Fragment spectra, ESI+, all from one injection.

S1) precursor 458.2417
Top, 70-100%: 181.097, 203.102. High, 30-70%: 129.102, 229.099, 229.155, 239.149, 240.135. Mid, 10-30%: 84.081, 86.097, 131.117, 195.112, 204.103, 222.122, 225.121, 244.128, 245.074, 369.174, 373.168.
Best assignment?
Small ions: 86.097 C5H12N+, 84.081 C5H10N+. Possible markers: 86.097 (leucine or isoleucine immonium), 84.081 (lysine or pipecolate immonium). No confident formula. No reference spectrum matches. RT 134 s.

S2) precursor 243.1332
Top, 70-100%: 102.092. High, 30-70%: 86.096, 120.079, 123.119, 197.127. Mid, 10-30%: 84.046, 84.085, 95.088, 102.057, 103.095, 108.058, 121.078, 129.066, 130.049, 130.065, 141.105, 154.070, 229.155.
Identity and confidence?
Likely formula C11H18N2O4 ([M+H]+, ion C11H19N2O4+). A better scan would help confirm this. Estimated probability 0.78. RT 135 s.
Candidates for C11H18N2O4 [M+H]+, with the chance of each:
Pyroglutamylleucine, CC(C)CC(NC(=O)C1CCC(=O)N1)C(=O)O: 6%
CC(C)CC1NC(=O)C(CCC(=O)O)NC1=O: 4%
other: 90%
Assigned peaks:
84.046 = C4H6NO+
86.096 = C5H12N+
102.057 = C4H8NO2+
102.092 = C5H12NO+
129.066 = C5H9N2O2+
130.049 = C5H8NO3+
130.065 = C9H8N+
197.127 = C10H17N2O2+

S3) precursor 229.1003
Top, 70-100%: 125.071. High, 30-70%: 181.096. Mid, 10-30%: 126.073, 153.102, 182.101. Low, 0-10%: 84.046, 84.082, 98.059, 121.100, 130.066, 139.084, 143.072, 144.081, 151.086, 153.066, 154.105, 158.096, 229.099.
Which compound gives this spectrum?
[M+H]+ of C10H16N2O2S; a weak lead is cyclo(methionylpropyl), CSCCC1NC(=O)C2CCCN2C1=O or something close to it. Estimated probability 0.55. RT 136 s.
Candidates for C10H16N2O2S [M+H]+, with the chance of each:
cyclo(methionylpropyl), CSCCC1NC(=O)C2CCCN2C1=O: 55%
other: 45%
Assigned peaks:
84.046 = C4H6NO+
125.071 = C6H9N2O+
153.066 = C7H9N2O2+
153.102 = C8H13N2O+
181.096 = C9H13N2O2+
229.099 = C10H17N2O2S+ precursor

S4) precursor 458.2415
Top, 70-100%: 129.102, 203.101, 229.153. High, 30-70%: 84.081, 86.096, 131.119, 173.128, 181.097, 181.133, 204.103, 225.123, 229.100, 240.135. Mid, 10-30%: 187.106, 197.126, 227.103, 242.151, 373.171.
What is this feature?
Small ions: 86.096 C5H12N+, 84.081 C5H10N+. Possible markers: 86.096 (leucine or isoleucine immonium), 84.081 (lysine or pipecolate immonium). No confident formula. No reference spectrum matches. RT 136 s.

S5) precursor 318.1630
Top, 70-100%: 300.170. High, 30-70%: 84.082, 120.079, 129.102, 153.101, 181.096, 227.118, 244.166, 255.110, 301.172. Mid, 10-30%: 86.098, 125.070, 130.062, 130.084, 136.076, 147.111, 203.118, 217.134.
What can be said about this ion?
Likely formula C13H23N3O6 ([M+H]+, ion C13H24N3O6+). A better scan would help confirm this. Estimated probability 0.74. RT 139 s.
Assigned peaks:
84.082 = C5H10N+
86.098 = C5H12N+
120.079 = C8H10N+
125.070 = C6H9N2O+
129.102 = C6H13N2O+
130.062 = C4H8N3O2+
136.076 = C8H10NO+
147.111 = C6H15N2O2+
153.101 = C8H13N2O+
181.096 = C9H13N2O2+
203.118 = C12H15N2O+
244.166 = C11H22N3O3+

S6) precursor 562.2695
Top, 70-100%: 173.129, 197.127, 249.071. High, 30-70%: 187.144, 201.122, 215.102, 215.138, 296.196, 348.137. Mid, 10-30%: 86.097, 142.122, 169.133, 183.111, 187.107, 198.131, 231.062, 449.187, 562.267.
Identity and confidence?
Likely formula C23H39N5O11 ([M+H]+, ion C23H40N5O11+). A better scan would help confirm this. Estimated probability 0.93. RT 139 s.
Assigned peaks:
86.097 = C5H12N+
142.122 = C8H16NO+
169.133 = C9H17N2O+
173.129 = C8H17N2O2+
187.144 = C9H19N2O2+
215.102 = C9H15N2O4+
231.062 = C8H11N2O6+
562.267 = C23H40N5O11+ precursor

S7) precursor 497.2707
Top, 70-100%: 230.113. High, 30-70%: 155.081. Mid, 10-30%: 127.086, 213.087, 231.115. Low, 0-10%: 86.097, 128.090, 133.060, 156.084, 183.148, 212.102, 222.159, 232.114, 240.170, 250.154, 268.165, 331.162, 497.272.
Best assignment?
[M+H]+ of C22H36N6O7; a weak lead is CCC(C)C(NC(=O)C1CCCN1C(=O)CN)C(=O)N1CCCC1C(=O)NC(CC(N)=O)C(=O)O or something close to it. Likely class: Polypeptides. Estimated probability 0.52. RT 141 s.
Candidates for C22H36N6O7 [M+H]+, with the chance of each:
CCC(C)C(NC(=O)C1CCCN1C(=O)CN)C(=O)N1CCCC1C(=O)NC(CC(N)=O)C(=O)O: 30%
CC(C)CC(NC(=O)C1CCCN1C(=O)CN)C(=O)N1CCCC1C(=O)NC(CC(N)=O)C(=O)O (in silico): 10%
other: 60%
Assigned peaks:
127.086 = C6H11N2O+
133.060 = C4H9N2O3+
155.081 = C7H11N2O2+
230.113 = C9H16N3O4+
250.154 = C13H20N3O2+
497.272 = C22H37N6O7+ precursor

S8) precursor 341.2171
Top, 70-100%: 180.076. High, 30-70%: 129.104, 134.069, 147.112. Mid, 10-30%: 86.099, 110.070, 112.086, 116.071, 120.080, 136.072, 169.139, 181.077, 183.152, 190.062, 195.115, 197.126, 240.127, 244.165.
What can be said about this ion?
Ion formula probably C16H29N4O4+. A better scan would help confirm this. Estimated probability 0.74. RT 145 s.
Assigned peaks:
110.070 = C5H8N3+
112.086 = C5H10N3+
116.071 = C5H10NO2+
120.080 = C8H10N+
129.104 = C6H13N2O+
136.072 = C3H10N3O3+
147.112 = C6H15N2O2+
180.076 = C8H10N3O2+
197.126 = C5H17N4O4+
244.165 = C11H22N3O3+

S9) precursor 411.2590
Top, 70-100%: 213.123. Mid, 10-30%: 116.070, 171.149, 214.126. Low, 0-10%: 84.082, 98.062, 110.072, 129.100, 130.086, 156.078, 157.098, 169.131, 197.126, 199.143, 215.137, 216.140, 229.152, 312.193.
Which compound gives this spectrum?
Likely CC(C)C(N)C(=O)NC(C(=O)N1CCCC1C(=O)N1CCCC1C(=O)O)C(C)C or a close isomer (C20H34N4O5, [M+H]+). Likely class: Polypeptides. Estimated probability 0.75. RT 146 s.
Candidates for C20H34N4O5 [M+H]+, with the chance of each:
CC(C)C(N)C(=O)NC(C(=O)N1CCCC1C(=O)N1CCCC1C(=O)O)C(C)C: 75%
other: 25%
Assigned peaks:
116.070 = C5H10NO2+
129.100 = C6H13N2O+
171.149 = C9H19N2O+
197.126 = C5H17N4O4+
213.123 = C10H17N2O3+
215.137 = C10H19N2O3+

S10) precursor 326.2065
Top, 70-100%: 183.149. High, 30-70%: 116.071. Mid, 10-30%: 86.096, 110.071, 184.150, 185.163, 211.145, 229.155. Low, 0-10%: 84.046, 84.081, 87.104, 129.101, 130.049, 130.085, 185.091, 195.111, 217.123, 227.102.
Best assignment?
Likely formula C16H27N3O4 ([M+H]+, ion C16H28N3O4+). Estimated probability 0.78. RT 146 s.
Assigned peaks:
84.081 = C5H10N+
86.096 = C5H12N+
110.071 = C5H8N3+
116.071 = C5H10NO2+
129.101 = C6H13N2O+
130.049 = C5H8NO3+
130.085 = C6H12NO2+
183.149 = C10H19N2O+
185.091 = C8H13N2O3+
195.111 = C10H15N2O2+
211.145 = C11H19N2O2+
217.123 = C14H17O2+
227.102 = C10H15N2O4+
229.155 = C11H21N2O3+

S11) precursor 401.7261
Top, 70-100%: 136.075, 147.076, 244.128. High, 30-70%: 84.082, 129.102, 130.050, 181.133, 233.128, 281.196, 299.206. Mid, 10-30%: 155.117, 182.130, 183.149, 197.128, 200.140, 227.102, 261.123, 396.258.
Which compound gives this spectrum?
Small ions: 84.082 C5H10N+. Possible markers: 84.082 (lysine or pipecolate immonium). No confident formula. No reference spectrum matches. RT 153 s.

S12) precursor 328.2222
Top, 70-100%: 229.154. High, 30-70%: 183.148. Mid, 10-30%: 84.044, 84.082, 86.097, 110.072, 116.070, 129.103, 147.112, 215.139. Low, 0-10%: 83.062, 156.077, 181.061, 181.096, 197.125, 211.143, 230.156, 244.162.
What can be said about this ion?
[M+H]+ of C16H29N3O4; a weak lead is Diprotin B, CC(C)CC(NC(=O)C1CCCN1C(=O)C(N)C(C)C)C(=O)O or something close to it. Estimated probability 0.51. RT 157 s.
Candidates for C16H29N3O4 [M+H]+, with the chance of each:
Diprotin B, CC(C)CC(NC(=O)C1CCCN1C(=O)C(N)C(C)C)C(=O)O: 26%
CCC(C)C(NC(=O)C1CCCN1C(=O)C(N)C(C)C)C(=O)O: 14%
other: 60%
Assigned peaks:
83.062 = C4H7N2+
84.044 = C4H6NO+
84.082 = C5H10N+
86.097 = C5H12N+
110.072 = C5H8N3+
116.070 = C5H10NO2+
129.103 = C6H13N2O+
147.112 = C6H15N2O2+
156.077 = C6H10N3O2+
181.096 = C9H13N2O2+
183.148 = C10H19N2O+
211.143 = C11H19N2O2+
215.139 = C10H19N2O3+
229.154 = C11H21N2O3+

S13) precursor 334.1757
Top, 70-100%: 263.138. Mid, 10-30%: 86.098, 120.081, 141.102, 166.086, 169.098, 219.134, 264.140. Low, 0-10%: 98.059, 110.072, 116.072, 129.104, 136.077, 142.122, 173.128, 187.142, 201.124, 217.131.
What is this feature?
[M+H]+ of C17H23N3O4; a weak lead is Ala-Pro-Phe, CC(N)C(=O)N1CCCC1C(=O)NC(Cc1ccccc1)C(=O)O or something close to it. Estimated probability 0.64. RT 160 s.
Candidates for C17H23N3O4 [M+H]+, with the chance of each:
Ala-Pro-Phe, CC(N)C(=O)N1CCCC1C(=O)NC(Cc1ccccc1)C(=O)O: 64%
other: 36%
Assigned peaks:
86.098 = C5H12N+
98.059 = C5H8NO+
110.072 = C5H8N3+
116.072 = C5H10NO2+
120.081 = C8H10N+
129.104 = C6H13N2O+
136.077 = C8H10NO+
141.102 = C7H13N2O+
142.122 = C8H16NO+
166.086 = C9H12NO2+
169.098 = C8H13N2O2+
173.128 = C8H17N2O2+
187.142 = C9H19N2O2+
201.124 = C9H17N2O3+
219.134 = C9H19N2O4+
263.138 = C14H19N2O3+

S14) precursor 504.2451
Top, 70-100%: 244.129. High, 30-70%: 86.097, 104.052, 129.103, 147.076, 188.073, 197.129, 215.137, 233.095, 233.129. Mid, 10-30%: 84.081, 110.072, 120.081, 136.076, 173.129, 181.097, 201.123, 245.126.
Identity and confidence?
Small ions: 86.097 C5H12N+, 84.081 C5H10N+. Possible markers: 86.097 (leucine or isoleucine immonium), 84.081 (lysine or pipecolate immonium). No confident formula. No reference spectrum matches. RT 166 s.

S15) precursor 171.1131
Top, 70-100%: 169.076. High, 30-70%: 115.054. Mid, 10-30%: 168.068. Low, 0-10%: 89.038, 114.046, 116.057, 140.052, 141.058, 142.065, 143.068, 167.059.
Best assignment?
Ion formula probably C8H15N2O2+. Some main peaks are unassigned, so the spectrum may be mixed. RT 166 s.

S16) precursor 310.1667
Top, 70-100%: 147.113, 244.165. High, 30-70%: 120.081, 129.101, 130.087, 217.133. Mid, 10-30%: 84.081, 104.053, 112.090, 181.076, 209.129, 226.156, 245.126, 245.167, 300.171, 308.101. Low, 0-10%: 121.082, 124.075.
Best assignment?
Small ions: 84.081 C5H10N+. Possible markers: 84.081 (lysine or pipecolate immonium). No confident formula. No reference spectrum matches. RT 179 s.

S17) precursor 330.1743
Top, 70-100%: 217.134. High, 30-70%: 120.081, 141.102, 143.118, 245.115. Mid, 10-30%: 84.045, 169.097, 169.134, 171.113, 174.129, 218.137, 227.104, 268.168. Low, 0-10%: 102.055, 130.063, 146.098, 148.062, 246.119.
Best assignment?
Small ions: 102.055 C4H8NO2+, 84.045 C4H6NO+. No confident formula. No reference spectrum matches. RT 195 s.

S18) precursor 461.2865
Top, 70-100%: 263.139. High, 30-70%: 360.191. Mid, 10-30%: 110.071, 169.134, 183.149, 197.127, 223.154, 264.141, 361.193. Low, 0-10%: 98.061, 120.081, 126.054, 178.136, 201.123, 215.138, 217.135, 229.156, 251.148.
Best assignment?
Formula candidates: C22H41N2O8+ (score 0.11, explains 94%). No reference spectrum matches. RT 201 s.

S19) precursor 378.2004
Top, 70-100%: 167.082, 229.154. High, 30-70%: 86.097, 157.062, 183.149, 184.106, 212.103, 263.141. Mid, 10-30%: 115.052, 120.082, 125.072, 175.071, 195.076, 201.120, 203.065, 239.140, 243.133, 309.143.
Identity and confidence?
Probably not a sample metabolite as such: magnesium adduct ion, MgC18H30N2O5+. Estimated probability 0.60. RT 203 s.

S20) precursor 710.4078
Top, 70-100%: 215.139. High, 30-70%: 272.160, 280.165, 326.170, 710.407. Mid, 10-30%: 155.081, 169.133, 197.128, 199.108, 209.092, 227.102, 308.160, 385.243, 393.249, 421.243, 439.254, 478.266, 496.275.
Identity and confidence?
[M+H]+ of C33H55N7O10; a weak lead is CC(C)CC(NC(=O)C(NC(=O)C1CCCN1C(=O)C(N)CCC(=O)O)C(C)C)C(=O)NCC(=O)N1CCCC1C(=O)NC(C(=O)O)C(C)C or something close to it. Likely class: Polypeptides. Estimated probability 0.66. RT 205 s.
Candidates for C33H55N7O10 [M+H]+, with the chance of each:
CC(C)CC(NC(=O)C(NC(=O)C1CCCN1C(=O)C(N)CCC(=O)O)C(C)C)C(=O)NCC(=O)N1CCCC1C(=O)NC(C(=O)O)C(C)C: 66%
other: 34%
Assigned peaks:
155.081 = C7H11N2O2+
169.133 = C9H17N2O+
197.128 = C10H17N2O2+
199.108 = C9H15N2O3+
209.092 = C10H13N2O3+
215.139 = C10H19N2O3+
710.407 = C33H56N7O10+ precursor

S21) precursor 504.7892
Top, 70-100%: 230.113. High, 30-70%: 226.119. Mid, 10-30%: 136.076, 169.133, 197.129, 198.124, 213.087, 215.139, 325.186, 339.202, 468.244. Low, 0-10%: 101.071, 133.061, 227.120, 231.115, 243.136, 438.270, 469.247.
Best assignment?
Small ions: 101.071 C4H9N2O+. No confident formula. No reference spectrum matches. RT 216 s.

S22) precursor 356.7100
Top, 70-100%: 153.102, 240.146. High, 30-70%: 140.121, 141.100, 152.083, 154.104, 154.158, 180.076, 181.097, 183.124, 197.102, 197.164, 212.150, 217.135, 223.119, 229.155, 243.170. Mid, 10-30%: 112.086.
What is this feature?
Small ions: 154.158 C10H20N+. No confident formula. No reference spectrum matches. RT 221 s.

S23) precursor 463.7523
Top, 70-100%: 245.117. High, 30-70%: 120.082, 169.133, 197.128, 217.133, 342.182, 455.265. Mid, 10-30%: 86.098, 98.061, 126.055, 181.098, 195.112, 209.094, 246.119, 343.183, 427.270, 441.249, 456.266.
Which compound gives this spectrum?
Small ions: 86.098 C5H12N+. Possible markers: 86.098 (leucine or isoleucine immonium). No confident formula. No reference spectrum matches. RT 222 s.

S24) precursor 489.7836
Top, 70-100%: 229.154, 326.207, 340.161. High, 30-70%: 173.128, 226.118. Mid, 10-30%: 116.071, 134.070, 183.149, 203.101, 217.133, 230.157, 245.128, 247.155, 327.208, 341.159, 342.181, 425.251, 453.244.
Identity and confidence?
Small ions: 116.071 C5H10NO2+. No confident formula. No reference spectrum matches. RT 227 s.

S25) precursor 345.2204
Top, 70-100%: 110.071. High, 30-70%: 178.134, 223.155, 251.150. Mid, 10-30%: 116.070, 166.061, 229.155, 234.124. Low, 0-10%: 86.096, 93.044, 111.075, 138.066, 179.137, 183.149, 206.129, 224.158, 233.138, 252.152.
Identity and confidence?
Probably not a sample metabolite as such: magnesium adduct ion, MgC13H34N2O5Na+. Estimated probability 0.51. RT 229 s.

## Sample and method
Source given for the study: environmental samples
Instrument: maXis
Study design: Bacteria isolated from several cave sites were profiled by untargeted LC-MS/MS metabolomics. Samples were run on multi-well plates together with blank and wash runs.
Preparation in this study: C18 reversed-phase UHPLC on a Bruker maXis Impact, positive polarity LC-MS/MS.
Material: bacterial isolate
Setting: cave
Title: Cave Bacteria Metabolic Profiling
Repository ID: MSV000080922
